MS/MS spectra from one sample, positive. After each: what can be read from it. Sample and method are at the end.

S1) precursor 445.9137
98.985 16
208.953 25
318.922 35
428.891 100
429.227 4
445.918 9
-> [M+NH4]+ of C9H15Cl6O4P, probably Tris(1,3-dichloro-2-propyl) phosphate, O=P(OC(CCl)CCl)(OC(CCl)CCl)OC(CCl)CCl. Likely class: Organic phosphoric acids and derivatives. Estimated probability 0.74. tR 47 s.
Ranked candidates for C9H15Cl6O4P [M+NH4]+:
Tris(1,3-dichloro-2-propyl) phosphate, O=P(OC(CCl)CCl)(OC(CCl)CCl)OC(CCl)CCl 74%
tris(2,3-dichloropropyl) phosphate, O=P(OCC(Cl)CCl)(OCC(Cl)CCl)OCC(Cl)CCl 7%
other 19%

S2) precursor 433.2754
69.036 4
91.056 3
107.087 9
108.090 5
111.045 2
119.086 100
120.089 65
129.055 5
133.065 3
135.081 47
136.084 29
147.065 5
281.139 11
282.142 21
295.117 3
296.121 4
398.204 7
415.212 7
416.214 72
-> By mass alone: 135.081 C9H11O+, 119.086 C9H11+. No formula scored well. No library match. tR 37 s.

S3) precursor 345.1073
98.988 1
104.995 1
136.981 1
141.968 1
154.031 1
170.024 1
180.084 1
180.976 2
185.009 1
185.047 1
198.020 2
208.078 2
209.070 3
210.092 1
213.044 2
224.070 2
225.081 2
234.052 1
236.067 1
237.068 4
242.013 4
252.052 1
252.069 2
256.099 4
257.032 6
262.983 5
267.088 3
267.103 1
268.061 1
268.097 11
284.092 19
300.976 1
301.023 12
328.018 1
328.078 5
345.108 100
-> Tentatively Dehydronifedipine, COC(=O)c1c(C)nc(C)c(C(=O)OC)c1-c1ccccc1[N+](=O)[O-] (C17H16N2O6, [M+H]+). Estimated probability 0.54. tR 31 s.
Ranked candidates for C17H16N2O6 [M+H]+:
Dehydronifedipine, COC(=O)c1c(C)nc(C)c(C(=O)OC)c1-c1ccccc1[N+](=O)[O-] 54%
other 46%

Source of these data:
Organism: Homo sapiens
Method: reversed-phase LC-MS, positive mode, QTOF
Clinical group: scleroderma, low risk of PAH
Material: plasma
Treatment: rest
Study: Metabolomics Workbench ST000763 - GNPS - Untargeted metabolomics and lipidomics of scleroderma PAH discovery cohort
